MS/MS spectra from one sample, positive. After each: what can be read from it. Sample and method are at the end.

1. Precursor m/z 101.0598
101.0597|322 <C5H9O2+ precursor>,97.0077|107,90.9476|21,84.0809|17,83.0492|174 <C5H7O+>,78.9972|23,72.9375|52,72.0811|15,60.9871|11,59.0496|296 <C3H7O+>,57.0703|35,56.9653|31,55.0548|1000 <C4H7+>,53.0392|19
Annotation?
[M+H]+ of C5H8O2; best candidate, uncertain: 5-valerolactone, O=C1CCCCO1. Class: Lactones. RT = 42 s.
Structure candidates for C5H8O2 [M+H]+, most likely first: 5-valerolactone, O=C1CCCCO1 0.64; Gamma-Valerolactone, CC1CCC(=O)O1 0.05; other 0.31

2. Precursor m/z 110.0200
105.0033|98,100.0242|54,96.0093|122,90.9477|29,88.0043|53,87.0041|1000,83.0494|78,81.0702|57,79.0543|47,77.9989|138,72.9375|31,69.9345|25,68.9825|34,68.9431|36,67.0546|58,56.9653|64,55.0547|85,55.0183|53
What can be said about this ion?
Probably not a sample metabolite as such: magnesium adduct ion, MgC2H4N3O+. This scan alone may not settle the call. RT = 44 s

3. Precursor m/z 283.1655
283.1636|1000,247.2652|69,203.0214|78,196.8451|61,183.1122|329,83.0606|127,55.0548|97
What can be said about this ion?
Low-mass fragments fit 83.0606 C4H7N2+, 55.0548 C4H7+. RT = 48 s

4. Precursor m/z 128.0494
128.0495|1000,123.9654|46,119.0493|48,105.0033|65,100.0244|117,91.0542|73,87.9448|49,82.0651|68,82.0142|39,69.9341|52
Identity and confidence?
Ion formula probably C9H6N+. Another ion of the same compound would help confirm this. RT = 63 s

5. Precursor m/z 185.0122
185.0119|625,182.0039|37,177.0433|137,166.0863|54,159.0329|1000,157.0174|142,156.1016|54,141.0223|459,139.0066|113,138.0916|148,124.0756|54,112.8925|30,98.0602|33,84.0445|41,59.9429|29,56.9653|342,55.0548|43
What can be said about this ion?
Probably not a sample metabolite as such: calcium adduct ion, CaC6H9O4+. RT = 42 s

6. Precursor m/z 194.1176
194.1176|1000 <C11H16NO2+ precursor>,188.9249|71,170.9140|38,142.9415|14,136.0477|24,135.0441|626 <C8H7O2+>,107.0491|31 <C7H7O+>,105.0707|15,84.9597|63,58.0656|163 <C3H8N+>
Annotation?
[M]+ of C11H16NO2; best candidate, uncertain: (4-carboxyphenyl)methyl-trimethylazanium, C[N+](C)(C)Cc1ccc(C(=O)O)cc1. RT = 64 s.
Structure candidates for C11H16NO2 [M]+, most likely first: (4-carboxyphenyl)methyl-trimethylazanium, C[N+](C)(C)Cc1ccc(C(=O)O)cc1 0.56; (3-carboxyphenyl)methyl-trimethylazanium, C[N+](C)(C)Cc1cccc(C(=O)O)c1 0.06; other 0.38

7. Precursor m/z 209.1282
209.1287|1000 <C11H17N2O2+ precursor>,203.9375|138,191.1180|68 <C11H15N2O+>,149.0599|104 <C9H9O2+>,147.0921|77 <C9H11N2+>
What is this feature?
Ion formula C11H17N2O2+; adduct and structure open. This scan alone may not settle the call. RT = 62 s

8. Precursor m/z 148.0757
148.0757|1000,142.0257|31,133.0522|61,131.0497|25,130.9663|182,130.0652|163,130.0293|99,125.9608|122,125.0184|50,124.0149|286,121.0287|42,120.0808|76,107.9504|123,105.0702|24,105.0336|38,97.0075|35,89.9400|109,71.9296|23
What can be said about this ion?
C9H10NO+; most likely C9H9NO as [M+H]+. No structure assigned. RT = 57 s

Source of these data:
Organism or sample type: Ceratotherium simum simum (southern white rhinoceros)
Instrument: Q Exactive
Study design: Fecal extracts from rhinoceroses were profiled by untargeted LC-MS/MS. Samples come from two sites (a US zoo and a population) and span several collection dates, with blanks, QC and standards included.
Material: feces
Sex: female
Latitude and longitude as deposited: 32.88 N, 117.23 W
Method: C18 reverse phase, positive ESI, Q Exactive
Setting: zoo
Extract: methanol-water (1:1)
Health: healthy
Title: SD Zoo - Rhino fecal samples 2019
